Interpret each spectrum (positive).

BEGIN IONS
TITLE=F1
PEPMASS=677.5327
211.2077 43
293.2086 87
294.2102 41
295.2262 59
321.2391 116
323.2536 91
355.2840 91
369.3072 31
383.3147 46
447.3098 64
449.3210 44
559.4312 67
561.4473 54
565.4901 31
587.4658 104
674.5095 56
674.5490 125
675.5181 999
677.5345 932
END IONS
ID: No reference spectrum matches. Formula candidates: C41H73O7+ (score 0.43, explains 82%). tR 11.6 min.

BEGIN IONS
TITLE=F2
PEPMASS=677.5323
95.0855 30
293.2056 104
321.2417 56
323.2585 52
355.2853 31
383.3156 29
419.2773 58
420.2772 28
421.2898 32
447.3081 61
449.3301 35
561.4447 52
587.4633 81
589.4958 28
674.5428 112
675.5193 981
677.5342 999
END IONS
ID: Best ion formula, uncertain: C39H74NaO7+. tR 11.6 min.

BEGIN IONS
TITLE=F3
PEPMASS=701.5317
293.2078 128
294.2087 52
295.2257 32 C18H31O3+
319.2183 33 C18H32NaO3+
409.3336 55
419.2773 123
585.4594 27
591.4920 28
613.4842 60
615.4902 33
647.5240 47 C40H71O6+ loss of CH3NaO
698.4562 24
699.5528 165
701.5339 999 C41H74NaO7+ precursor
END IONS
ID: Best ion formula, uncertain: C41H74NaO7+. This scan alone may not settle the call. tR 11.7 min.

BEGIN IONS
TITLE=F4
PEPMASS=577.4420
127.1103 118 C8H15O+
155.1383 88
327.2523 104 C19H35O4+
355.2870 91
383.3216 128 C25H44NaO+ loss of C8H18O5
405.2967 94 C23H42NaO4+ loss of C10H20O2
411.3432 132
412.3434 49
433.3275 80 C25H46NaO4+ loss of C8H16O2
440.3855 66
575.4081 52
577.4441 999 C33H62NaO6+ precursor
END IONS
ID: Likely formula C33H62O6 ([M+Na]+, ion C33H62NaO6+). Likely class: Glycerolipids. tR 11.7 min.

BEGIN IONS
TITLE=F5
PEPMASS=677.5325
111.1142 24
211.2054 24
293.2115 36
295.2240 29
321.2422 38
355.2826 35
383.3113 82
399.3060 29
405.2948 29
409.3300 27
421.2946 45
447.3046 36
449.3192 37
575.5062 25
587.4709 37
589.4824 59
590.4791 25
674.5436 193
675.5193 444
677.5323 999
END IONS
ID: Best ion formula, uncertain: C39H74NaO7+. tR 11.7 min.

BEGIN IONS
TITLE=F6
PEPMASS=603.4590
127.1104 64 C8H15O+
299.2167 136
300.2225 40
321.2004 117
437.3603 94
465.3935 84 C29H53O4+ loss of C6H11NaO2
466.3971 37
487.3788 60
601.5298 89
603.4597 999 C35H64NaO6+ precursor
END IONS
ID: Best ion formula, uncertain: C35H64NaO6+. tR 11.8 min.

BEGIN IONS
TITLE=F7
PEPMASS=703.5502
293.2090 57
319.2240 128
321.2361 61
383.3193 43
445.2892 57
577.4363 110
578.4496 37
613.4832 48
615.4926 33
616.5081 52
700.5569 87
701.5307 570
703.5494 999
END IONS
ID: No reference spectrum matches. Formula: undetermined. tR 11.8 min.

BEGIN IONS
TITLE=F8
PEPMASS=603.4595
155.1397 20 C10H19O+
265.2521 25 C18H33O+
299.2216 146 C17H31O4+
300.2192 29
321.2060 49 C19H29O4+
353.2674 26 C21H37O4+
355.2850 24
377.2656 23
409.3316 63 C25H45O4+ loss of C10H19NaO2
431.3133 48 C25H44NaO4+ loss of C10H20O2
493.4254 141 C31H57O4+ loss of C4H7NaO2
494.4275 60
515.4052 107
516.4059 22
603.4592 999 C35H64NaO6+ precursor
END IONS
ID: Best ion formula, uncertain: C35H64NaO6+. tR 11.8 min.

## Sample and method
Source given for the study: food metagenome
Instrument: maXis
Method: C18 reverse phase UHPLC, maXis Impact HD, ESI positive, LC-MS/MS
Extract: ethanol-water (19:1)
Material: sweet Provolone cheese
Dataset: GFOP - Food - Italy - Italy plate1
